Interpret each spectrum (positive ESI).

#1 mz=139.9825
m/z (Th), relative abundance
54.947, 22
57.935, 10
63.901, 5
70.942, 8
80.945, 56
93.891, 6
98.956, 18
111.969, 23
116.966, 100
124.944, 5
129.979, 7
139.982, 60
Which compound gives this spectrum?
Reads as inorganic or metal-containing ion. Retention time: 65 s.

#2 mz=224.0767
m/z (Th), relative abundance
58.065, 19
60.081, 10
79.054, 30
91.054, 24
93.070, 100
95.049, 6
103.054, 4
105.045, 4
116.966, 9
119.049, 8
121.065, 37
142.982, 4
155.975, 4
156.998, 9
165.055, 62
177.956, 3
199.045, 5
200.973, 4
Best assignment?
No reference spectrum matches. No formula scored well. Low-mass fragments fit 60.081 C3H10N+, 58.065 C3H8N+. Retention time: 93 s.

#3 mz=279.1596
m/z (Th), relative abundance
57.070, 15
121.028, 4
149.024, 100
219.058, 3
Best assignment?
Likely Dibutyl phthalate, CCCCOC(=O)c1ccccc1C(=O)OCCCC or a close isomer (C16H22O4, [M+H]+). Retention time: 458 s.
Structure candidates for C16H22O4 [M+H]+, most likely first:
  Dibutyl phthalate, CCCCOC(=O)c1ccccc1C(=O)OCCCC 82%
  Diisobutyl phthalate, CC(C)COC(=O)c1ccccc1C(=O)OCC(C)C 6%
  not listed 12%
Peak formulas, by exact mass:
  57.070 = C4H9+
  149.024 = C8H5O3+

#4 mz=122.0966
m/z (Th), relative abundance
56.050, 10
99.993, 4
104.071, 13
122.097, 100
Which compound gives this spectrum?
Ion C8H12N+, likely [M+H]+ of C8H11N; structure open. Retention time: 530 s.

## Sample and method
Instrument: Q Exactive
Run type: blank
Title: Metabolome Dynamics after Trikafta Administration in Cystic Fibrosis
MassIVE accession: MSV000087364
